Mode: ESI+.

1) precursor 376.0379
(308.0033) 100 = C12H13Cl3NO2+
(308.9864) 5
Identity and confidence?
[M+H]+ of C15H16Cl3N3O2, probably Prochloraz, CCCN(CCOc1c(Cl)cc(Cl)cc1Cl)C(=O)n1ccnc1. Retention 50.0 min. CE 35.
Ranked candidates for C15H16Cl3N3O2 [M+H]+: Prochloraz, CCCN(CCOc1c(Cl)cc(Cl)cc1Cl)C(=O)n1ccnc1, p=0.85; other, p=0.15

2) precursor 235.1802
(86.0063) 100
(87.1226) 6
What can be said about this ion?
Tentative composition C14H23N2O+. Much of the strong signal is not assigned to this ion. Retention 50.1 min. CE 35.

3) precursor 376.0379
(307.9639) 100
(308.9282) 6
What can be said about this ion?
Reads as inorganic or metal-containing ion. This scan alone may not settle the call. Retention 49.9 min. CE 35.

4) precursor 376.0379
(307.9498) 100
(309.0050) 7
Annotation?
Ion formula C15H17Cl3N3O2+; adduct and structure open. This scan alone may not settle the call. Much of the strong signal is not assigned to this ion. Retention 50.0 min. CE 35.

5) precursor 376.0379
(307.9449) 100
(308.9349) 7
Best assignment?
Ion formula C15H17Cl3N3O2+; adduct and structure open. This scan alone may not settle the call. Much of the strong signal is not assigned to this ion. Retention 50.1 min. CE 35.

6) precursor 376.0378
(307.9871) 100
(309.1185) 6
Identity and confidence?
Reads as inorganic or metal-containing ion. This scan alone may not settle the call. Retention 49.8 min. CE 35.

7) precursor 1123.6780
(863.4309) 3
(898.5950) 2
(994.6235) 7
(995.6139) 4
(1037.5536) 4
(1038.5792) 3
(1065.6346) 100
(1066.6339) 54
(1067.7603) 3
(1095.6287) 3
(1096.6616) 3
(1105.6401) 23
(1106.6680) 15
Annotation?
[M+Na]+ of C60H92N8O11; a weak lead is Aureobasidin A, CCC(C)C1NC(=O)C2CCCN2C(=O)C(Cc2ccccc2)N(C)C(=O)C(Cc2ccccc2)NC(=O)C(C(C)C)N(C)C(=O)C(C(C)CC)OC(=O)C(C(C)(C)O)N(C)C(=O)C(CC(C)C)NC(=O)C(C(C)C)N(C)C1=O or something close to it. Retention 50.0 min. CE 35.
Ranked candidates for C60H92N8O11 [M+Na]+: Aureobasidin A, CCC(C)C1NC(=O)C2CCCN2C(=O)C(Cc2ccccc2)N(C)C(=O)C(Cc2ccccc2)NC(=O)C(C(C)C)N(C)C(=O)C(C(C)CC)OC(=O)C(C(C)(C)O)N(C)C(=O)C(CC(C)C)NC(=O)C(C(C)C)N(C)C1=O, p=0.10; other, p=0.90

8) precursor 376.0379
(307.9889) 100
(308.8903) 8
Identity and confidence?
[M+H]+ of C15H16Cl3N3O2, probably Prochloraz, CCCN(CCOc1c(Cl)cc(Cl)cc1Cl)C(=O)n1ccnc1. This scan alone may not settle the call. Retention 50.1 min. CE 35.
Ranked candidates for C15H16Cl3N3O2 [M+H]+: Prochloraz, CCCN(CCOc1c(Cl)cc(Cl)cc1Cl)C(=O)n1ccnc1, p=0.83; other, p=0.17

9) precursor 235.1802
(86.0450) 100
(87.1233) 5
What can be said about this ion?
Tentative composition C14H23N2O+. Much of the strong signal is not assigned to this ion. Retention 50.0 min. CE 35.

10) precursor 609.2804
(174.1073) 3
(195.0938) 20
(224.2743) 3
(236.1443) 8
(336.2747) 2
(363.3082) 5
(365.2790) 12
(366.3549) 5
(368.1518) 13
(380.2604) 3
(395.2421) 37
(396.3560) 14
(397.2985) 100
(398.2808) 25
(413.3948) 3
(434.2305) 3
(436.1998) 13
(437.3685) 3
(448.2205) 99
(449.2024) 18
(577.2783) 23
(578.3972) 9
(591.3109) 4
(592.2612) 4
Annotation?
Tentative composition C33H41N2O9+. This scan alone may not settle the call. Retention 49.9 min. CE 35.

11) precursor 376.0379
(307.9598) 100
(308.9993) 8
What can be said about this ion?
Ion formula C15H17Cl3N3O2+; adduct and structure open. This scan alone may not settle the call. Much of the strong signal is not assigned to this ion. Retention 50.0 min. CE 35.

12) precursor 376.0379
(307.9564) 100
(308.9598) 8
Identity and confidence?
Ion formula C15H17Cl3N3O2+; adduct and structure open. This scan alone may not settle the call. Much of the strong signal is not assigned to this ion. Retention 50.1 min. CE 35.

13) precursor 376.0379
(307.9986) 100 = C12H13Cl3NO2+
(308.9869) 5
Which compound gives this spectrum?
[M+H]+ of C15H16Cl3N3O2, probably Prochloraz, CCCN(CCOc1c(Cl)cc(Cl)cc1Cl)C(=O)n1ccnc1. Retention 50.2 min. CE 35.
Ranked candidates for C15H16Cl3N3O2 [M+H]+: Prochloraz, CCCN(CCOc1c(Cl)cc(Cl)cc1Cl)C(=O)n1ccnc1, p=0.85; other, p=0.15

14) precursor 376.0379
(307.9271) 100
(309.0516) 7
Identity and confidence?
Reads as inorganic or metal-containing ion. This scan alone may not settle the call. Retention 49.9 min. CE 35.

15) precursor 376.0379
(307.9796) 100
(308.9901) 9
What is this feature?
Ion formula C15H17Cl3N3O2+; adduct and structure open. This scan alone may not settle the call. Retention 50.2 min. CE 35.

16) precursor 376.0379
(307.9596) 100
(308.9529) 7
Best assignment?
Ion formula C15H17Cl3N3O2+; adduct and structure open. This scan alone may not settle the call. Much of the strong signal is not assigned to this ion. Retention 50.1 min. CE 35.

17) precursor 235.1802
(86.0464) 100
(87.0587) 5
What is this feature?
Tentative composition C14H23N2O+. Retention 49.9 min. CE 35.

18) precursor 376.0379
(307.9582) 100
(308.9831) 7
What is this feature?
Reads as inorganic or metal-containing ion. This scan alone may not settle the call. Retention 49.9 min. CE 35.

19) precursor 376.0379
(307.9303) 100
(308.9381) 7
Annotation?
Ion formula C15H17Cl3N3O2+; adduct and structure open. This scan alone may not settle the call. Much of the strong signal is not assigned to this ion. Retention 50.0 min. CE 35.

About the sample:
Source given for the study: Cucurbita maxima
MS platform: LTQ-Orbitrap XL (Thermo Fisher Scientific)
Run details: treatment: boiled; isolate: KDRI2022_SE67_CM0001; organism: Cucurbita maxima; tissue: fruit
Project: LC-MS analysis of boiled squash
